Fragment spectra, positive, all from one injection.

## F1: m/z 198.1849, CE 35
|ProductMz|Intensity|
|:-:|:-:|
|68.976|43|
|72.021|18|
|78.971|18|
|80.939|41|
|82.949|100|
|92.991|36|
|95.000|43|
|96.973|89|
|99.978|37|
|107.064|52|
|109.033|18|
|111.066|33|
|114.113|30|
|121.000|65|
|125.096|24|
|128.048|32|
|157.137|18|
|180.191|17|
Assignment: No formula scored well. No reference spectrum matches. RT = 82.7 min

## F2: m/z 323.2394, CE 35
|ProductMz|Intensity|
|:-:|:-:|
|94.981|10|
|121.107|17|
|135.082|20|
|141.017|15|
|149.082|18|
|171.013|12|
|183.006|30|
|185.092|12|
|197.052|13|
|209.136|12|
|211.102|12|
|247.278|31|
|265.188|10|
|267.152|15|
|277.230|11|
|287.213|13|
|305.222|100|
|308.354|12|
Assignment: No formula scored well. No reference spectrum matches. RT = 82.8 min

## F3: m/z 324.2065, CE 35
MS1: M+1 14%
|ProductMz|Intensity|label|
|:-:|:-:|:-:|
|212.053|3||
|268.181|100|C17H22N3+ loss of C3H4O|
Assignment: Tentative composition C20H26N3O+. RT = 82.9 min

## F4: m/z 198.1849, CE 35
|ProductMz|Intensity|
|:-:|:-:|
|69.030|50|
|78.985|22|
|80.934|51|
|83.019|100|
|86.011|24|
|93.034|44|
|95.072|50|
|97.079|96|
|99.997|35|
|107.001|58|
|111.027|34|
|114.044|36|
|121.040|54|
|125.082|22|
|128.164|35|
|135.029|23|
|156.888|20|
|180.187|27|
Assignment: Tentative composition C12H24NO+. Some main peaks are unassigned, so the spectrum may be mixed. RT = 83.1 min

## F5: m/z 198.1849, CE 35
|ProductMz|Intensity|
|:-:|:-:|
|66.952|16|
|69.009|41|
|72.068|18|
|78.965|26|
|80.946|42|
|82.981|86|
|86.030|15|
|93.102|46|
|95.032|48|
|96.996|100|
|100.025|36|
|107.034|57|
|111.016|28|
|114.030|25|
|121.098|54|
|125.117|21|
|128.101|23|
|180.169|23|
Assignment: Tentative composition C12H24NO+. Some main peaks are unassigned, so the spectrum may be mixed. RT = 83.1 min

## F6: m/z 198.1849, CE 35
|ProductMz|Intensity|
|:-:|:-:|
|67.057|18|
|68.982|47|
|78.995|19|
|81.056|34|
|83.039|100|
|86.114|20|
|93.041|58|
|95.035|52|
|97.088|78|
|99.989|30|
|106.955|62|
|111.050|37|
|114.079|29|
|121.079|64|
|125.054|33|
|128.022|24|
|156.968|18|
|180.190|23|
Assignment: Tentative composition C12H24NO+. Some main peaks are unassigned, so the spectrum may be mixed. RT = 83.5 min

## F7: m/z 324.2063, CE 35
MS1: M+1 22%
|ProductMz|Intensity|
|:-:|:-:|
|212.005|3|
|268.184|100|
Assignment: Tentative composition C20H26N3O+. RT = 83.7 min

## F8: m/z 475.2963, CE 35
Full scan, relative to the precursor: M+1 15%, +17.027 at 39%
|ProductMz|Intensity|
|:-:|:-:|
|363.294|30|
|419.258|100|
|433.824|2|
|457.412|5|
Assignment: Candidate ion formulas, none certain: C30H39N2O3+ (score 0.15, explains 68%). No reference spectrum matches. RT = 83.7 min

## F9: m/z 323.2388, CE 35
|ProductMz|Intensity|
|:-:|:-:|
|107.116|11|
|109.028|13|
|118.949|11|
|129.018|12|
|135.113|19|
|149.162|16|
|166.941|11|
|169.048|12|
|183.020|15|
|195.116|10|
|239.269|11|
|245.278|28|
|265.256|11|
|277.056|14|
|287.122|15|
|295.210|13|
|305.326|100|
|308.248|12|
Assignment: Low-mass fragments fit 109.028 C6H5O2+. No formula scored well. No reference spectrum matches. RT = 83.8 min

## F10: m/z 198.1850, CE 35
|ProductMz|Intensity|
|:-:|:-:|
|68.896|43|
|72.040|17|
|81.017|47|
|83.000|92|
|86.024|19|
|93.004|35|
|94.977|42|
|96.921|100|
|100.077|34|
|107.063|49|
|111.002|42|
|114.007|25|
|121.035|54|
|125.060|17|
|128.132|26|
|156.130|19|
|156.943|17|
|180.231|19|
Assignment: Tentative composition C12H24NO+. Some main peaks are unassigned, so the spectrum may be mixed. RT = 83.9 min

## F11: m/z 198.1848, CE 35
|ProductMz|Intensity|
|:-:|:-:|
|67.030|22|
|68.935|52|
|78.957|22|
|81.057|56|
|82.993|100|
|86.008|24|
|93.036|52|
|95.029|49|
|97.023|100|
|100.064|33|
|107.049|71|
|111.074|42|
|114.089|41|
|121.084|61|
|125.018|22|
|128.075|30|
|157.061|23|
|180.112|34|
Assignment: Tentative composition C12H24NO+. Some main peaks are unassigned, so the spectrum may be mixed. RT = 84.4 min

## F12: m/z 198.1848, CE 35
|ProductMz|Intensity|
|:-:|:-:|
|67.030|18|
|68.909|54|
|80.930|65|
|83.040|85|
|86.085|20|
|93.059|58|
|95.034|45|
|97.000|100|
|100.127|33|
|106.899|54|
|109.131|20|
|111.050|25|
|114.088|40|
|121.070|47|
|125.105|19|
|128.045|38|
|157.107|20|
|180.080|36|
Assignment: Tentative composition C12H24NO+. Some main peaks are unassigned, so the spectrum may be mixed. RT = 84.4 min

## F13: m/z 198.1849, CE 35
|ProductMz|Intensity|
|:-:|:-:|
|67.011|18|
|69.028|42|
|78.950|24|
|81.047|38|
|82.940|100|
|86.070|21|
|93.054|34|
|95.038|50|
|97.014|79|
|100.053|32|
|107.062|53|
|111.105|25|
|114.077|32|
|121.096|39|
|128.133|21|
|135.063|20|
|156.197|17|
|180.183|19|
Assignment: Tentative composition C12H24NO+. Some main peaks are unassigned, so the spectrum may be mixed. RT = 84.8 min

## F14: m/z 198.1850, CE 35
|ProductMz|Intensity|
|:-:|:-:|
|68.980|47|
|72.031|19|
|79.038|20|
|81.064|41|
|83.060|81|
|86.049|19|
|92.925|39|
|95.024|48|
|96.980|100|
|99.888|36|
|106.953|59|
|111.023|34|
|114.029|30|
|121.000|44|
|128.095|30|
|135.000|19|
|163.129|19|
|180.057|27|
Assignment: No formula scored well. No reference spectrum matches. RT = 84.8 min

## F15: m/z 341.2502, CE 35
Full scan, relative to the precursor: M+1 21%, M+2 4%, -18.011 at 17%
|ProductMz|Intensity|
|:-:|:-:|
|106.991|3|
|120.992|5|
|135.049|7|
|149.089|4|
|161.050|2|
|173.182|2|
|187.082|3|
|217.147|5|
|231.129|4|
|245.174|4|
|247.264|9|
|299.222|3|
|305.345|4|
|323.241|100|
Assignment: Precursor loses H2O to 323.241. Candidate ion formulas, none certain: C20H37O2S+ (score 0.28, explains 26%). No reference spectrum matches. RT = 85.0 min

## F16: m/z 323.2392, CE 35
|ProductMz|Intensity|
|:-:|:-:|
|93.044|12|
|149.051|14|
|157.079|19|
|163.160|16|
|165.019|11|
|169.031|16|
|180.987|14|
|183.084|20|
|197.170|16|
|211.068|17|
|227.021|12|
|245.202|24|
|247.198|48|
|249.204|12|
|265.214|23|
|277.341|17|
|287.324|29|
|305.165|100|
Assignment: Low-mass fragments fit 93.044 C5H5N2+. No formula scored well. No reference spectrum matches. RT = 85.1 min

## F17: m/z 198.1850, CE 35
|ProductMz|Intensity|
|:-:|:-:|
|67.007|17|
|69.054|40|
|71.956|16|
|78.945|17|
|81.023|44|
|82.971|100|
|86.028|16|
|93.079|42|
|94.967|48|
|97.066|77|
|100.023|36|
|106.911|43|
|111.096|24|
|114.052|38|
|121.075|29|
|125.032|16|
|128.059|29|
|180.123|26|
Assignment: Tentative composition C12H24NO+. Some main peaks are unassigned, so the spectrum may be mixed. RT = 85.2 min

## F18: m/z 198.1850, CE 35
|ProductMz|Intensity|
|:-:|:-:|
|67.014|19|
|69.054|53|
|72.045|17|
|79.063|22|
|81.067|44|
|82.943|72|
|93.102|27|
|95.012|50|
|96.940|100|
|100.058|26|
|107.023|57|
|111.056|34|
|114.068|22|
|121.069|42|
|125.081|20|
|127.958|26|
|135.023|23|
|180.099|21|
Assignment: Low-mass fragments fit 72.045 C3H6NO+. No formula scored well. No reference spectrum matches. The spectrum may be mixed. RT = 85.3 min

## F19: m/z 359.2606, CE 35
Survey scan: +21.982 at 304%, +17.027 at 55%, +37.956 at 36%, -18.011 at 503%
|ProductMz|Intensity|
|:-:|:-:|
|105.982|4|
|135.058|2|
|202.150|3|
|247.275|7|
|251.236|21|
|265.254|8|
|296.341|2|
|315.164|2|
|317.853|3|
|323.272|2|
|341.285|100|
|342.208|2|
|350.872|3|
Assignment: Tentative composition C20H39O3S+. This ion alone may not settle the call. Some main peaks are unassigned, so the spectrum may be mixed. RT = 85.6 min

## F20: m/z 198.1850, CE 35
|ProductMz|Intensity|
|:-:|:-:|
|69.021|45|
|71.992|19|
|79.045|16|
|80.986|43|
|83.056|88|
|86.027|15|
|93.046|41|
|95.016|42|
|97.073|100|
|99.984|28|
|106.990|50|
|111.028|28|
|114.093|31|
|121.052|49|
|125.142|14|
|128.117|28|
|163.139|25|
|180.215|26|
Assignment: Tentative composition C12H24NO+. Some main peaks are unassigned, so the spectrum may be mixed. RT = 85.7 min

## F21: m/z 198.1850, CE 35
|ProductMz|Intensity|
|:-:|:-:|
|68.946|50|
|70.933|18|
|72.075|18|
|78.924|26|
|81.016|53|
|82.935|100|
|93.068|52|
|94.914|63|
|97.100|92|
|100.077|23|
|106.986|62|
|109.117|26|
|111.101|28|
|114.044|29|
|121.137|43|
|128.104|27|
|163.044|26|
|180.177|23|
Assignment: Tentative composition C12H24NO+. Some main peaks are unassigned, so the spectrum may be mixed. RT = 85.7 min

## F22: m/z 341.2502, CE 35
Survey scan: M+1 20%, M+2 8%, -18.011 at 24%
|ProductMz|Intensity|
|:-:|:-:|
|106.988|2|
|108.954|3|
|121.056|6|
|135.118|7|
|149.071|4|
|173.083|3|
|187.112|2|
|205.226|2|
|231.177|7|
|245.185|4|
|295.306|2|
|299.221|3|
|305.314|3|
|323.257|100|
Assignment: Tentative composition C20H37O2S+. This scan alone may not settle the call. Some main peaks are unassigned, so the spectrum may be mixed. RT = 85.8 min

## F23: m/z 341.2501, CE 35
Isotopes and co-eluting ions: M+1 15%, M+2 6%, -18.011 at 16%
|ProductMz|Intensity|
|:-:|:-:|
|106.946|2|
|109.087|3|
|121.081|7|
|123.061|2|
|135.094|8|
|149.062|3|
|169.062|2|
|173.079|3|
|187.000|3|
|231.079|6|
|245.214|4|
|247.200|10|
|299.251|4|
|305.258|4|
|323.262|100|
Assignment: Tentative composition C20H37O2S+. This scan alone may not settle the call. Some main peaks are unassigned, so the spectrum may be mixed. RT = 85.9 min

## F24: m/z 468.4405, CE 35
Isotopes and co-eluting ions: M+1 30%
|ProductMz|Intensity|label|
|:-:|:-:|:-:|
|311.340|22||
|328.341|10||
|368.364|100||
|412.377|4|C25H50NO3+ loss of C4H8|
Assignment: Tentative composition C29H58NO3+. RT = 85.9 min

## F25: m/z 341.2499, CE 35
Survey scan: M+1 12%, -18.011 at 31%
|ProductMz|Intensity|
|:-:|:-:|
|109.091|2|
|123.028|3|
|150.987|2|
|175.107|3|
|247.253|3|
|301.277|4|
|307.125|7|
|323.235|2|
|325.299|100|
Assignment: Tentative composition C20H37O2S+. This scan alone may not settle the call. Some main peaks are unassigned, so the spectrum may be mixed. RT = 85.9 min

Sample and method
Instrument: LTQ-FT (Thermo Fisher Scientific)
Sample: a blank or control run
Title: LC-MS analysis of parsley
Accession: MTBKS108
